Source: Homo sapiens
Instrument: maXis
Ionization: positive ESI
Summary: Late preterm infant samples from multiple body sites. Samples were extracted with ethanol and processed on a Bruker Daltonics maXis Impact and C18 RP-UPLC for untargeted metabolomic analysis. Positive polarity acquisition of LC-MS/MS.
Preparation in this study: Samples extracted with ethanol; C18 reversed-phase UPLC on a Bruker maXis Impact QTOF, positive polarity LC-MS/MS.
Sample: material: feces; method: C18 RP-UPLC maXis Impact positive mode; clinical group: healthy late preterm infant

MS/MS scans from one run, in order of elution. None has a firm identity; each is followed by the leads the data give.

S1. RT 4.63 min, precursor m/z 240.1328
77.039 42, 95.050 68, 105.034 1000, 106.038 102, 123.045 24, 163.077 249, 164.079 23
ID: Ion C13H19O4+, likely [M+H]+ of C13H18O4; structure open. Likely class: Benzene and substituted derivatives. The selected precursor is its M+1 isotope peak. Confidence 0.90.

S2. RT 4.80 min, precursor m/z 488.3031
86.098 15 C5H12N+, 184.137 12, 185.130 13, 198.148 14, 199.152 16 C15H19+, 210.115 42 C11H16NO3+, 213.167 16 C16H21+, 227.143 29, 299.141 91, 319.246 17 C24H31+, 337.255 35, 338.261 20, 343.100 40, 355.101 21, 361.106 29, 412.284 53, 413.275 73 C26H37O4+ loss of H6NNaO2, 414.282 31, 431.279 13, 470.291 57 C26H41NNaO5+ loss of H2O, 486.252 34, 488.302 1000 precursor
ID: Tentatively glycocholic acid, CC(CCC(=O)NCC(=O)O)C1CCC2C3C(O)CC4CC(O)CCC4(C)C3CC(O)C12C or a related isomer (C26H43NO6, [M+Na]+). A better scan would help confirm this. Confidence 0.54.

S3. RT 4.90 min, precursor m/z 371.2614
119.087 201 C9H11+, 133.102 262 C10H13+, 135.117 174 C10H15+, 145.103 213 C11H13+, 147.119 158 C11H15+, 155.087 208 C12H11+, 157.103 268 C12H13+, 159.117 267 C12H15+, 169.104 232, 171.118 151 C13H15+, 183.119 192 C14H15+, 185.134 166 C14H17+, 197.133 354 C15H17+, 199.150 209 C15H19+, 209.133 205 C16H17+, 211.150 231 C16H19+, 227.144 303 C16H19O+, 317.231 265 C24H29+ loss of 3 H2O, 335.240 717 C24H31O+ loss of 2 H2O, 353.251 1000 C24H33O2+ loss of H2O, 354.255 200, 371.262 353 precursor
ID: Tentatively 3-Dehydrocholic acid, CC(CCC(=O)O)C1CCC2C3C(O)CC4CC(=O)CCC4(C)C3CC(O)C12C or a related isomer (C24H38O5, [M+H-2H2O]+). Likely class: Steroids and steroid derivatives. Confidence 0.68.
Ranked candidates for C24H38O5 [M+H-2H2O]+: 20% 3-Dehydrocholic acid, CC(CCC(=O)O)C1CCC2C3C(O)CC4CC(=O)CCC4(C)C3CC(O)C12C | 80% other

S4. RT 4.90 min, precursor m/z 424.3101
145.103 60 C11H13+, 157.103 57 C12H13+, 180.992 65, 185.135 84 C14H17+, 209.133 87 C16H17+, 211.149 72 C16H19+, 225.167 77 C17H21+, 227.144 87 C16H19O+, 235.148 98, 245.155 262, 253.161 109, 271.171 257, 297.190 118, 311.203 67 C21H27O2+, 317.230 177, 318.232 88, 335.240 448 C24H31O+ loss of H11NO4, 336.243 128, 353.251 1000 C24H33O2+ loss of H9NO3, 354.255 219, 371.263 275 C24H35O3+ loss of 2 H2O + NH3, 372.263 88
ID: [M+NH4]+ of C24H38O5; best candidate, uncertain: 7-Ketodeoxycholic acid, CC(CCC(=O)O)C1CCC2C3C(=O)CC4CC(O)CCC4(C)C3CC(O)C12C. Likely class: Steroids and steroid derivatives. Confidence 0.66.
Ranked candidates for C24H38O5 [M+NH4]+: 66% 7-Ketodeoxycholic acid, CC(CCC(=O)O)C1CCC2C3C(=O)CC4CC(O)CCC4(C)C3CC(O)C12C | 34% other

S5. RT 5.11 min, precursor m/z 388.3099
85.030 1000 C4H5O2+, 86.033 66, 105.072 46 C8H9+, 107.085 64 C8H11+, 109.099 52, 121.103 100 C9H13+, 144.103 167 C7H14NO2+, 147.119 43 C11H15+, 149.133 61 C11H17+, 159.110 43, 191.181 81 C14H23+, 209.191 154 C14H25O+, 215.029 52, 311.226 378 C18H31O4+ loss of C3H11NO, 312.224 67, 353.257 45, 388.311 980 precursor
ID: A weak lead: CAR 14:0;O, C21H41NO5, [M+H]+. Confidence 0.81.

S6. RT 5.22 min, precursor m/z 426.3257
107.089 27, 133.104 25, 145.102 35, 147.118 39, 159.118 40 C12H15+, 161.134 34, 185.135 26, 199.150 48 C15H19+, 213.165 74 C16H21+, 227.180 44 C17H23+, 245.155 64, 247.170 42, 254.202 45, 261.186 25, 273.185 27, 319.245 36, 337.256 52 C24H33O+ loss of H11NO4, 355.266 1000 C24H35O2+ loss of H9NO3, 356.270 230, 357.275 33, 373.277 101 C24H37O3+ loss of 2 H2O + NH3, 411.223 41
ID: Likely cholic acid, CC(CCC(=O)O)C1CCC2C3C(O)CC4CC(O)CCC4(C)C3CC(O)C12C or a close isomer (C24H40O5, [M+NH4]+). Likely class: Steroids and steroid derivatives. A better scan would help confirm this. Confidence 0.73.
Ranked candidates for C24H40O5 [M+NH4]+: 23% Muricholic acid, CC(CCC(=O)O)C1CCC2C3C(O)C(O)C4CC(O)CCC4(C)C3CCC12C | 8% cholic acid, CC(CCC(=O)O)C1CCC2C3C(O)CC4CC(O)CCC4(C)C3CC(O)C12C | 3% CC(CCC(=O)O)C1CC2C3C(O)CC4CC(O)CCC4(C)C3CC(O)C2(C)C1 | 3% 1beta,3alpha,7alpha-Trihydroxy-5beta-cholan-24-oic Acid, CC(CCC(=O)O)C1CCC2C3C(O)CC4CC(O)CC(O)C4(C)C3CCC12C | 63% other

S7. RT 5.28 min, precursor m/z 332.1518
105.035 286 C7H5O+ benzoyl, 106.038 21, 121.030 31, 149.061 1000 C9H9O2+, 150.064 102, 165.057 46 C9H9O3+
ID: Likely Diethylene glycol dibenzoate, O=C(OCCOCCOC(=O)c1ccccc1)c1ccccc1 (C18H18O5, [M+NH4]+). A better scan would help confirm this. Confidence 0.75.
Ranked candidates for C18H18O5 [M+NH4]+: 75% Diethylene glycol dibenzoate, O=C(OCCOCCOC(=O)c1ccccc1)c1ccccc1 | 25% other

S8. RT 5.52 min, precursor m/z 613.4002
109.104 51 C8H13+, 127.113 82 C8H15O+, 137.133 46 C10H17+, 141.019 251 C6H5O4+, 149.134 66 C11H17+, 163.150 49 C12H19+, 175.151 52 C13H19+, 201.164 70 C15H21+, 215.182 59 C16H23+, 243.209 45, 255.212 100 C19H27+, 256.215 52, 283.248 61, 356.344 51, 365.325 562, 366.326 243, 381.318 46, 383.334 1000 C27H43O+, 384.340 321, 401.345 96 C27H45O2+, 541.354 45 C33H49O6+ loss of H8O4, 559.371 86 C33H51O7+ loss of 3 H2O
ID: Ion C33H57O10+, likely [M+H]+ of C33H56O10; structure open. Likely class: Steroids and steroid derivatives. A better scan would help confirm this. Confidence 0.88.
